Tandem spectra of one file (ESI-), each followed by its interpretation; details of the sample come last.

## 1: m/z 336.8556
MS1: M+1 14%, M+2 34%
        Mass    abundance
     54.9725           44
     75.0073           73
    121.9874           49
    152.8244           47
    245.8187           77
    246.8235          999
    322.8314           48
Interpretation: Likely inorganic or metal-containing ion. (p = 0.80). RT 7.3 min. Collision energy 21.5.

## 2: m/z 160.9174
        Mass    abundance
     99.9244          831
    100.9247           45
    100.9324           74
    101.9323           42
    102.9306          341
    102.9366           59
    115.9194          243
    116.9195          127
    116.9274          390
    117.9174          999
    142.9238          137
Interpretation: Likely inorganic or metal-containing ion. (p = 0.80) The spectrum may be mixed. RT 7.3 min. Collision energy 21.5.

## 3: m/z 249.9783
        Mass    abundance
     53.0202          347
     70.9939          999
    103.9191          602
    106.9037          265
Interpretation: Likely inorganic or metal-containing ion. This scan alone may not settle the call. (p = 0.78) The spectrum may be mixed. RT 7.3 min. Collision energy 21.5.

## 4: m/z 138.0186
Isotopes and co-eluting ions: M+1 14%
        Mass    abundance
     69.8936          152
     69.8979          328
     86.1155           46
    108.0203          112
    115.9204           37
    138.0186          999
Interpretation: Likely inorganic or metal-containing ion. This scan alone may not settle the call. (p = 0.78). RT 7.3 min. Collision energy 21.5.

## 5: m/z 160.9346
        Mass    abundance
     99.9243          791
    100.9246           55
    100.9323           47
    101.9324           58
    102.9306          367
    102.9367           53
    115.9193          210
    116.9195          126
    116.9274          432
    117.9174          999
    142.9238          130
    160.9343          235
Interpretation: Likely inorganic or metal-containing ion. (p = 0.80) The spectrum may be mixed. RT 7.3 min. Collision energy 21.5.

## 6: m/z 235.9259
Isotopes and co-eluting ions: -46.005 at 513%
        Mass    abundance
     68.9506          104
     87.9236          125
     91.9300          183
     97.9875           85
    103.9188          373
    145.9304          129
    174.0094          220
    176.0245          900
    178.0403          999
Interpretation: Likely inorganic or metal-containing ion. This scan alone may not settle the call. (p = 0.78). RT 7.3 min. Collision energy 21.5.

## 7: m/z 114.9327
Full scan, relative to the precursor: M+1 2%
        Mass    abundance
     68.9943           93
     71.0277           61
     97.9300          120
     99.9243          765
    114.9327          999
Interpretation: Likely inorganic or metal-containing ion. This scan alone may not settle the call. (p = 0.78). RT 7.3 min. Collision energy 21.5.

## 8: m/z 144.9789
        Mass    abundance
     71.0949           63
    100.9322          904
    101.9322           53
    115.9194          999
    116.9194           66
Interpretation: Likely inorganic or metal-containing ion. (p = 0.80) The spectrum may be mixed. RT 7.3 min. Collision energy 21.5.

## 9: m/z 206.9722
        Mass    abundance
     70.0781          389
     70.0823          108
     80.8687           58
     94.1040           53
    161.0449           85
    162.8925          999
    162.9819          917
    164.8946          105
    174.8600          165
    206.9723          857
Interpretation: Likely inorganic or metal-containing ion. (p = 0.80) The spectrum may be mixed. RT 7.3 min. Collision energy 21.5.

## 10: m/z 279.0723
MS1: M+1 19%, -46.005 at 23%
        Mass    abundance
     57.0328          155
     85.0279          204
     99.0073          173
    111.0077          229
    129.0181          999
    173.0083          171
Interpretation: Composition C10H15O9-; not identified further. RT 7.3 min. Collision energy 21.5.

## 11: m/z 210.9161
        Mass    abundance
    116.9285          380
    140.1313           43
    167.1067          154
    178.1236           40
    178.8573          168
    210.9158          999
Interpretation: Likely inorganic or metal-containing ion. This scan alone may not settle the call. (p = 0.78). RT 7.3 min. Collision energy 21.5.

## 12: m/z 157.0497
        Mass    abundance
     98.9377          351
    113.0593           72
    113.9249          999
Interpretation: Likely inorganic or metal-containing ion. (p = 0.80) The spectrum may be mixed. RT 7.3 min. Collision energy 21.5.

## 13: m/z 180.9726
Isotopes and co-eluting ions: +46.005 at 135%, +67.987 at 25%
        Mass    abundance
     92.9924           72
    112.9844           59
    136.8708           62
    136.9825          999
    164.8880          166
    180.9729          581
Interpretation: Likely inorganic or metal-containing ion. (p = 0.80). RT 7.3 min. Collision energy 21.5.

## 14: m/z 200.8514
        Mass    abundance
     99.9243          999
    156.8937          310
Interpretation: Likely inorganic or metal-containing ion. This scan alone may not settle the call. (p = 0.78) The spectrum may be mixed. RT 7.3 min. Collision energy 21.5.

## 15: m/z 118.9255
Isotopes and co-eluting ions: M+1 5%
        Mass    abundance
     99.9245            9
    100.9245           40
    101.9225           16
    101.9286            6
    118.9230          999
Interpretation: Likely inorganic or metal-containing ion. (p = 0.80). RT 7.3 min. Collision energy 21.5.

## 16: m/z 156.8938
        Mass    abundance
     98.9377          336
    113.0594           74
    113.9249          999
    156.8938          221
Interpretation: Likely inorganic or metal-containing ion. (p = 0.80) The spectrum may be mixed. RT 7.2 min. Collision energy 21.5.

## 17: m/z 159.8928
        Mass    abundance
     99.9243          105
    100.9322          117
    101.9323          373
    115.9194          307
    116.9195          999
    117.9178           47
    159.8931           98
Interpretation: Likely inorganic or metal-containing ion. (p = 0.80) The spectrum may be mixed. RT 7.3 min. Collision energy 21.5.

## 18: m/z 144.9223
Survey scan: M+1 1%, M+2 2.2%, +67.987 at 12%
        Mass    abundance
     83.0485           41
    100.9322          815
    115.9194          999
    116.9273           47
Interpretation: Likely inorganic or metal-containing ion. (p = 0.80). RT 7.3 min. Collision energy 21.5.

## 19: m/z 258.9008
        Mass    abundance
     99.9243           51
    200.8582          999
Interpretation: Likely inorganic or metal-containing ion. This scan alone may not settle the call. (p = 0.78). RT 7.2 min. Collision energy 21.5.

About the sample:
Organism or sample type: Solanum lycopersicum
MS platform: Thermo Q Exactive Plus Orbitrap
Preparation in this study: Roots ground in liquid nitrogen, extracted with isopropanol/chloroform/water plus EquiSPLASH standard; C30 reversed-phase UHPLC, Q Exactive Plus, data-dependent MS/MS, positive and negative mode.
Run details: extract: isopropanol/chloroform/methanol lipid extraction; treatment: hypoxia (48 h waterlogging); material: roots; strain: Moneymaker; method: C30 reversed phase, negative mode
Dataset: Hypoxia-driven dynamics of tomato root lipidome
